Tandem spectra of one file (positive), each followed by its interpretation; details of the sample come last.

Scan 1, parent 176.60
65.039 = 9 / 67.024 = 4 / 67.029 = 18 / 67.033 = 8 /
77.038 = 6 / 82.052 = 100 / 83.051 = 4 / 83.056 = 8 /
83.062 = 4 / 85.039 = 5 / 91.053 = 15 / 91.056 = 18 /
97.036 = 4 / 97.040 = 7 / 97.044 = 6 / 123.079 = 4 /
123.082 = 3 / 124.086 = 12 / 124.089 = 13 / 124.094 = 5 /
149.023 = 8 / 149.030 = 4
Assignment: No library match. No confident formula. Retention 18.9 min.

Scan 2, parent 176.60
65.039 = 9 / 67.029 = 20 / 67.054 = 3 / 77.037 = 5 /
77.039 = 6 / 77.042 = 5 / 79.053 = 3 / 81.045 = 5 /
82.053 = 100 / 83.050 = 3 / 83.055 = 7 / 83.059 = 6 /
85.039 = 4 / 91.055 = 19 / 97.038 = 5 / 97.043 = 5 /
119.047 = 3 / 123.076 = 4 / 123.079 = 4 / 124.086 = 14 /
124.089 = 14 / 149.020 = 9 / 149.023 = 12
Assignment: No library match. No confident formula. Retention 18.8 min.

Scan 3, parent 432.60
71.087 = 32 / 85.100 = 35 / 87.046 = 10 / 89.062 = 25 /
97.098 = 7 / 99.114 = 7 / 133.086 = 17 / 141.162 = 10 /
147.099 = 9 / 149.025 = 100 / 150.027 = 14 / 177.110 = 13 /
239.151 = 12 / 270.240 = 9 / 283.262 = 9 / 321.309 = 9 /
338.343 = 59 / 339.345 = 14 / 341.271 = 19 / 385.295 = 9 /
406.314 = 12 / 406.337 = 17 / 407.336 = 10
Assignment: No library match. No confident formula. Fragments with one fitting formula: 133.086 C6H13O3+. Often a marker: 133.086 (polyethylene glycol unit); isomers are possible. Retention 18.8 min.

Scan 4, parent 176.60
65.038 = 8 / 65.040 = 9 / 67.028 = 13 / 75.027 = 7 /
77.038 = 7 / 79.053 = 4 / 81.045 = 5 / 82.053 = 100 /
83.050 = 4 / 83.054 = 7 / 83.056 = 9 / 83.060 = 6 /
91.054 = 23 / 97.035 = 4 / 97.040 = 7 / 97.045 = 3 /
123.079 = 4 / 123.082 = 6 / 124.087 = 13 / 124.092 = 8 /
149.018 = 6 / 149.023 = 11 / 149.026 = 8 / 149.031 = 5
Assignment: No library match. No confident formula. Retention 18.9 min.

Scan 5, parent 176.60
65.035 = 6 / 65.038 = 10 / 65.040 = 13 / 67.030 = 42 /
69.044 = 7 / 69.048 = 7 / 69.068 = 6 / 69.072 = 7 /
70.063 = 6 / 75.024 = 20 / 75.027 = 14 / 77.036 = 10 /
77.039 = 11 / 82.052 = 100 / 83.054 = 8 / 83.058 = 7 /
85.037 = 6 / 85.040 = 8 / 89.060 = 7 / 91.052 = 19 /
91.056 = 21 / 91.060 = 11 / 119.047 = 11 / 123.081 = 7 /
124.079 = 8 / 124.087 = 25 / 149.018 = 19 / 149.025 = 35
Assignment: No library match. No confident formula. Retention 18.9 min.

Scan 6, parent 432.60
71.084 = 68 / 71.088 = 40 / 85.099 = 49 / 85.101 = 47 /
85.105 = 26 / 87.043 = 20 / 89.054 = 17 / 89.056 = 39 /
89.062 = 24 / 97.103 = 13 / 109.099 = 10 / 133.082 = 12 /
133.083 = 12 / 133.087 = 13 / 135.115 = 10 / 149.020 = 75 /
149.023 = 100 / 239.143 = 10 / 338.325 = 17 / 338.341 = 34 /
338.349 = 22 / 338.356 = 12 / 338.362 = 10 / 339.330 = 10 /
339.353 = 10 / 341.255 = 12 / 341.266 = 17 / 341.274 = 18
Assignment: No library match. No confident formula. Fragments with one fitting formula: 85.101 C6H13+. Retention 18.9 min.

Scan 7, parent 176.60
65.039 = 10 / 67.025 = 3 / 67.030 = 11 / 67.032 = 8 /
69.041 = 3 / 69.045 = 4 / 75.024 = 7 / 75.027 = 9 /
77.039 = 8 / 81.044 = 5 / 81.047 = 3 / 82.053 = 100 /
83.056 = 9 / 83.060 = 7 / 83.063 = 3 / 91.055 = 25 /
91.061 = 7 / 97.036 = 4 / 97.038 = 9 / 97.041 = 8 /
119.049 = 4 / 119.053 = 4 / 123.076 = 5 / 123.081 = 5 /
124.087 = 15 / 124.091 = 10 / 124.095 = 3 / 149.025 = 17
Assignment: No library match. No confident formula. Retention 18.8 min.

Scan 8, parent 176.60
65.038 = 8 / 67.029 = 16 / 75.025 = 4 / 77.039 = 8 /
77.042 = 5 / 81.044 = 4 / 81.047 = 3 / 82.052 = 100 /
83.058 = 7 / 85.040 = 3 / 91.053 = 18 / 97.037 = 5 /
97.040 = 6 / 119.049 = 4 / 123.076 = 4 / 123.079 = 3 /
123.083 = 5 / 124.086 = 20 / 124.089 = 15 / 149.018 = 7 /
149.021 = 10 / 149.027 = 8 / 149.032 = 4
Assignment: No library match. No confident formula. Retention 18.9 min.

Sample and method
Organism listed for the study: Water
Material: drinking water passive sampler extract
Method: in-house method, reversed-phase LC-HRMS
Repository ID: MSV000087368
